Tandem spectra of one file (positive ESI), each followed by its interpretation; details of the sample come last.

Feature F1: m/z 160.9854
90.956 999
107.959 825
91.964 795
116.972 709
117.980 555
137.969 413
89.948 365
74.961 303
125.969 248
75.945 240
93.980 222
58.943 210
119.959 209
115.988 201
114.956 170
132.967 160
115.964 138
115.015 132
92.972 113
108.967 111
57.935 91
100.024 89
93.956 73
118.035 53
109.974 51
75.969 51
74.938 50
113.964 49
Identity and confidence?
Likely inorganic or metal-containing ion. Estimated probability 0.80. Elutes at 1.5 min.

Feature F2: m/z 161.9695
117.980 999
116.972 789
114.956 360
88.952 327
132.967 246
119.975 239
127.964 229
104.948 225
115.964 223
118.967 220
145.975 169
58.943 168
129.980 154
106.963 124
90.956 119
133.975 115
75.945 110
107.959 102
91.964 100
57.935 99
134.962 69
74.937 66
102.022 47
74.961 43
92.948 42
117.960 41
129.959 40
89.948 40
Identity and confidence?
Likely inorganic or metal-containing ion. Estimated probability 0.65. Elutes at 1.5 min.

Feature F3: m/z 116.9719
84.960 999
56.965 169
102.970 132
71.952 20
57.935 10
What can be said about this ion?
Likely inorganic or metal-containing ion. Estimated probability 0.80. Elutes at 1.5 min.

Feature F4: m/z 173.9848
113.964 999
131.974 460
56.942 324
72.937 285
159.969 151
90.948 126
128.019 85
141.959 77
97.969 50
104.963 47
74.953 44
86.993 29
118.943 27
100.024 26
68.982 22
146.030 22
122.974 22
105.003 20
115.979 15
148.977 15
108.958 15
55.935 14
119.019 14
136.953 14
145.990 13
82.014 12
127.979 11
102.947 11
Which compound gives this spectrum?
Likely inorganic or metal-containing ion. Estimated probability 0.80. Elutes at 1.5 min.

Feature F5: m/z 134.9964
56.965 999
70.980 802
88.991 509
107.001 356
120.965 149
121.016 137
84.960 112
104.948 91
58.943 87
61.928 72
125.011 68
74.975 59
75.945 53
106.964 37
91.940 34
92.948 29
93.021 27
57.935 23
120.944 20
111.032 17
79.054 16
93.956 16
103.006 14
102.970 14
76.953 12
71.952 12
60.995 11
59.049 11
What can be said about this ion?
Reads as calcium adduct ion (CaC2H7O4+). Estimated probability 0.93. Elutes at 1.5 min.

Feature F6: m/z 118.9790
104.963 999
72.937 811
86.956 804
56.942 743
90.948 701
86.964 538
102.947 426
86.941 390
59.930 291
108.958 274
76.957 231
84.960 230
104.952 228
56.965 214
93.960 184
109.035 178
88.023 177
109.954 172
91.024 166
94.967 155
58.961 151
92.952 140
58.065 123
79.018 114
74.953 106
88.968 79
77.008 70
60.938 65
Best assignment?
Likely inorganic or metal-containing ion. Estimated probability 0.80. Elutes at 1.5 min.

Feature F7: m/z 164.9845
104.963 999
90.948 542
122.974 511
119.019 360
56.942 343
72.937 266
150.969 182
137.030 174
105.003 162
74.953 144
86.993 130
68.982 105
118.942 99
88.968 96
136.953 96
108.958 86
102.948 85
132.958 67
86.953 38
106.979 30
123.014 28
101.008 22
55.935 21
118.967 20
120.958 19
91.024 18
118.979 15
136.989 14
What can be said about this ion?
Likely inorganic or metal-containing ion. Estimated probability 0.80. Elutes at 1.5 min.

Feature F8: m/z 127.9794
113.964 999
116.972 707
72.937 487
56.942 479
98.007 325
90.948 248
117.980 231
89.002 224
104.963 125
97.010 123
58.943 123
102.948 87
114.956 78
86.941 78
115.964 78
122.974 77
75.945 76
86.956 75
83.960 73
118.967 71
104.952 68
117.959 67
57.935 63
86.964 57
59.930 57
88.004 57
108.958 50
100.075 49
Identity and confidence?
Likely inorganic or metal-containing ion. Estimated probability 0.80. Elutes at 1.5 min.

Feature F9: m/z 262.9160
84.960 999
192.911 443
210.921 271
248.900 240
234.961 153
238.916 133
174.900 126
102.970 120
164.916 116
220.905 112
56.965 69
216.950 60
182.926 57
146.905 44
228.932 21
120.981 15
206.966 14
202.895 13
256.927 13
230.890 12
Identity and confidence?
Likely inorganic or metal-containing ion. Estimated probability 0.80. Elutes at 1.5 min.

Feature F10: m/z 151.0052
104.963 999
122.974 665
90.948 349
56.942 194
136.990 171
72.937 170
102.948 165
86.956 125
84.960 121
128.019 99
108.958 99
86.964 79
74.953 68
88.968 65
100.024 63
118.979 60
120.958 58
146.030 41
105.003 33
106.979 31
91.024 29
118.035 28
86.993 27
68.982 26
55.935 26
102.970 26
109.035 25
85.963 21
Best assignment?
Likely inorganic or metal-containing ion. Estimated probability 0.80. Elutes at 1.5 min.

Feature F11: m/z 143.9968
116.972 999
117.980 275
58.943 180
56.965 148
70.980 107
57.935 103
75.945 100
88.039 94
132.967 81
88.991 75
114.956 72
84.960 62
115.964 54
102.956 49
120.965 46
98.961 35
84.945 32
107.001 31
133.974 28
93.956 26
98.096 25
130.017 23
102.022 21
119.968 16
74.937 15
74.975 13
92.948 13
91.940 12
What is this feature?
Likely inorganic or metal-containing ion. Estimated probability 0.80. Elutes at 1.5 min.

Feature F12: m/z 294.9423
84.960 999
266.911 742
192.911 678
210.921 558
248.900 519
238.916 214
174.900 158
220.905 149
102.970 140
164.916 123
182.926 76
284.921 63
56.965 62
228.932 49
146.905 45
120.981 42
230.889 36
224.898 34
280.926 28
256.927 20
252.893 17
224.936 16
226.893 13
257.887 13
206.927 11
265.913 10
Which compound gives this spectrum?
Likely inorganic or metal-containing ion. Estimated probability 0.80. Elutes at 1.6 min.

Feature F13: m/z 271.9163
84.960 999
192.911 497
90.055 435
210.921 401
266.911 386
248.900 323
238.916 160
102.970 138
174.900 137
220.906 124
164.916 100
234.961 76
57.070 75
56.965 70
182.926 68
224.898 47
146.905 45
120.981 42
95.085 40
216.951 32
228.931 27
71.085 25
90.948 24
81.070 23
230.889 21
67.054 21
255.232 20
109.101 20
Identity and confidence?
Likely inorganic or metal-containing ion. Estimated probability 0.80. Elutes at 1.6 min.

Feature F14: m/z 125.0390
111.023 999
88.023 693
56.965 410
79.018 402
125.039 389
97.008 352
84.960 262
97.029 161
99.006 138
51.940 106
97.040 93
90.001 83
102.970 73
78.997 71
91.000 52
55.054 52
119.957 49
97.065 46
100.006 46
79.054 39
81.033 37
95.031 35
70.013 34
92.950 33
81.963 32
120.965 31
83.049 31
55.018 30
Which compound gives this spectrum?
Mass differences fit C2H4 to 97.008. Elutes at 1.6 min.

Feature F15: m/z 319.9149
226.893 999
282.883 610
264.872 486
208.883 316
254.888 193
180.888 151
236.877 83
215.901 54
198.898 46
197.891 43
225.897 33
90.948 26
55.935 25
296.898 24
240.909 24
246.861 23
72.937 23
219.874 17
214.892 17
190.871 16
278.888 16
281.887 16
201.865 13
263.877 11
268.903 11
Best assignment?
Likely inorganic or metal-containing ion. Estimated probability 0.80. Elutes at 1.6 min.

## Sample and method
Mass spectrometer: Q Exactive
This injection: run type: blank
Project: BAAT knockout mouse metabolome
Tags: Mouse, bile acid, BAAT
Accession: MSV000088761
